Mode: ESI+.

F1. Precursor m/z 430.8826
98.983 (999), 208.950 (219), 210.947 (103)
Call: Reads as inorganic or metal-containing ion. Eluted at 82.9 min.

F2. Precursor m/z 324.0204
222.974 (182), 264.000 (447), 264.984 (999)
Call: Neutral losses: C2H4O2 to 264.000. Formula candidates: C10H14NO7S2+ 0.31. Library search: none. Eluted at 82.7 min.

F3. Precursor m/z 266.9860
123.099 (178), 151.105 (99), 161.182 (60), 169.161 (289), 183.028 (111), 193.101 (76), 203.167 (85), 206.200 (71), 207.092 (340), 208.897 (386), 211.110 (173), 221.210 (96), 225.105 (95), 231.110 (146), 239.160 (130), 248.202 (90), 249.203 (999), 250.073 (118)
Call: Reads as inorganic or metal-containing ion. This scan alone may not settle the call. Eluted at 85.0 min.

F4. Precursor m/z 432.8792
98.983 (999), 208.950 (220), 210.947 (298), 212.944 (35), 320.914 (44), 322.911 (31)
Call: Reads as inorganic or metal-containing ion. Eluted at 85.3 min.

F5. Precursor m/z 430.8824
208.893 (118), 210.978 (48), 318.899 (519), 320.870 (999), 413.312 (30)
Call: Reads as inorganic or metal-containing ion. This scan alone may not settle the call. Eluted at 83.9 min.

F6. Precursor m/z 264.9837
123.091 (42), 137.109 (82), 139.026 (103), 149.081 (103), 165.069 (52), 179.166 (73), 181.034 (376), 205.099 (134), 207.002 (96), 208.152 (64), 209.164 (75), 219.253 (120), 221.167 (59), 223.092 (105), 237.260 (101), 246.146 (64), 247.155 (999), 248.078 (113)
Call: Reads as inorganic or metal-containing ion. This scan alone may not settle the call. Eluted at 83.9 min.

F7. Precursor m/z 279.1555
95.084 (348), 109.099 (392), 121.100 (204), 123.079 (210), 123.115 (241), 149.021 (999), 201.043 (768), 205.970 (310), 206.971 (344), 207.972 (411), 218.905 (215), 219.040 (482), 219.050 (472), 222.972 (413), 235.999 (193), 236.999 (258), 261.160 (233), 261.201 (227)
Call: No confident formula. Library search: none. Eluted at 82.4 min.

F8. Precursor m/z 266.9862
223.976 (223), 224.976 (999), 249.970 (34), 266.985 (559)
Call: Reads as inorganic or metal-containing ion. Eluted at 83.0 min.

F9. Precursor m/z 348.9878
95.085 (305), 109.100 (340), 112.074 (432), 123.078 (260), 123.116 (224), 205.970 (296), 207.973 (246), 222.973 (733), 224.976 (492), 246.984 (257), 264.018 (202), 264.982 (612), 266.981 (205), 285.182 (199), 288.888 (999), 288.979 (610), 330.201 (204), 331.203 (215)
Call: Reads as inorganic or metal-containing ion. Eluted at 83.3 min.

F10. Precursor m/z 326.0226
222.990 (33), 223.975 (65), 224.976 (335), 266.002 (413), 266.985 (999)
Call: Reads as inorganic or metal-containing ion. Eluted at 82.5 min.

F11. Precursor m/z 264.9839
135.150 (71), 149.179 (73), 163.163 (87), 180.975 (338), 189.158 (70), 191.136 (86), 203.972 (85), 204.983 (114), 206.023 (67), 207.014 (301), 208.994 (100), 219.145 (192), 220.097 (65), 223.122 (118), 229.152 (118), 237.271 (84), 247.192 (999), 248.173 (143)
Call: Reads as inorganic or metal-containing ion. This scan alone may not settle the call. Eluted at 84.9 min.

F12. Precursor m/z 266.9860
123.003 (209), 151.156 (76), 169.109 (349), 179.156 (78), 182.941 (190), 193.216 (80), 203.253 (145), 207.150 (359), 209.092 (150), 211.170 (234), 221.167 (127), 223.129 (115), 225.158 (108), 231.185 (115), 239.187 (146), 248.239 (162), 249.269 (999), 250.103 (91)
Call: Reads as inorganic or metal-containing ion. This scan alone may not settle the call. Eluted at 84.0 min.

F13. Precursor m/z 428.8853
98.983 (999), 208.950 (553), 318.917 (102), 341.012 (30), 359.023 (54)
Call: Reads as inorganic or metal-containing ion. Eluted at 82.4 min.

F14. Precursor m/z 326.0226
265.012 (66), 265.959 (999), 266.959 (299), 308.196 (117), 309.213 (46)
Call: Reads as inorganic or metal-containing ion. This scan alone may not settle the call. Eluted at 84.5 min.

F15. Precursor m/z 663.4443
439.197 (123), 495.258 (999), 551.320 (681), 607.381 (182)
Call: Neutral losses: C4H8 to 607.381. Formula candidates: C38H63O9+ 0.18. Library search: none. Eluted at 84.5 min.

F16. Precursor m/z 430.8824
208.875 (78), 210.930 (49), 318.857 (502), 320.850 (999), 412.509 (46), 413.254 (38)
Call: Reads as inorganic or metal-containing ion. This scan alone may not settle the call. Eluted at 85.0 min.

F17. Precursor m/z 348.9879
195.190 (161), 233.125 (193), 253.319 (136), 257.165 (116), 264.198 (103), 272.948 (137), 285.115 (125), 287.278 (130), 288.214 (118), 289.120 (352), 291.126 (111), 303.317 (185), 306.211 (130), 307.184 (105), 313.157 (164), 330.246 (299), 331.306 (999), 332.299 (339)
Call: Reads as inorganic or metal-containing ion. This scan alone may not settle the call. Eluted at 85.3 min.

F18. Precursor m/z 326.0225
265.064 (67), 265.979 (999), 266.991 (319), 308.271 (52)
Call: Reads as inorganic or metal-containing ion. This scan alone may not settle the call. Eluted at 83.5 min.

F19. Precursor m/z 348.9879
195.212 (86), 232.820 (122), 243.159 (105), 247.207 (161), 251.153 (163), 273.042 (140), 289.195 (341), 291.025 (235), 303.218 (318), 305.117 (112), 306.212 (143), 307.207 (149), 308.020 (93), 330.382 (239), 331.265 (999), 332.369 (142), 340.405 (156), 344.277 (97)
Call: Reads as inorganic or metal-containing ion. This scan alone may not settle the call. Eluted at 84.3 min.

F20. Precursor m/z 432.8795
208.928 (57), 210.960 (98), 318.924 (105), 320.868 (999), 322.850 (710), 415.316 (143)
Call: Reads as inorganic or metal-containing ion. Eluted at 83.2 min.

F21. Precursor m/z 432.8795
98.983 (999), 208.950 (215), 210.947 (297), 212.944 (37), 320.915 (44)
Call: Reads as inorganic or metal-containing ion. Eluted at 84.3 min.

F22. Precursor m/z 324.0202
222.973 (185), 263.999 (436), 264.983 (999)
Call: Neutral losses: C2H4O2 to 263.999. Formula candidates: C9H10NO12+ 0.71; C10H14NO7S2+ 0.14. Top candidate: [M+H]+ of C9H9NO12. Assuming C9H10NO12+: main product ions: 264.983 C7H5O11+, 263.999 C7H6NO10+, 222.973 C5H3O10+. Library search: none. Eluted at 84.8 min.

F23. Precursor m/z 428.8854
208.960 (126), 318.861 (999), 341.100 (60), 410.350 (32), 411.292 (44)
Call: Reads as inorganic or metal-containing ion. This scan alone may not settle the call. Eluted at 84.6 min.

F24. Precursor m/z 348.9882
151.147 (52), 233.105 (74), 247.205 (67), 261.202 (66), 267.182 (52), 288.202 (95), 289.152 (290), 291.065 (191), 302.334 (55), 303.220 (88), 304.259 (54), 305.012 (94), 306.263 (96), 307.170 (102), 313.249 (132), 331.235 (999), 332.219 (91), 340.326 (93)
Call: Reads as inorganic or metal-containing ion. This scan alone may not settle the call. Eluted at 82.2 min.

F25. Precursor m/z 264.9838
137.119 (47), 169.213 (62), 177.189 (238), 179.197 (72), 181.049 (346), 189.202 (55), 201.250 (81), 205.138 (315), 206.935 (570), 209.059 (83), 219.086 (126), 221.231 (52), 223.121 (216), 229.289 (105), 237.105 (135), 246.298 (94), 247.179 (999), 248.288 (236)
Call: Reads as inorganic or metal-containing ion. This scan alone may not settle the call. Eluted at 82.9 min.

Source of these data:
Organism or sample type: Homo sapiens
Acquired on: LTQ Orbitrap Velos
Material: cultured lung cells, lipid extract
Method: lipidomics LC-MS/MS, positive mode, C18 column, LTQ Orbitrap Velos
Treatment: pandemic H1N1 influenza virus (Cal04)
Time: 48 h
Extract: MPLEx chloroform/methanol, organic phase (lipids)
Strain: Calu-3
Title: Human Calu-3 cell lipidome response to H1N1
Tags: omics, lipidomics, H7N9
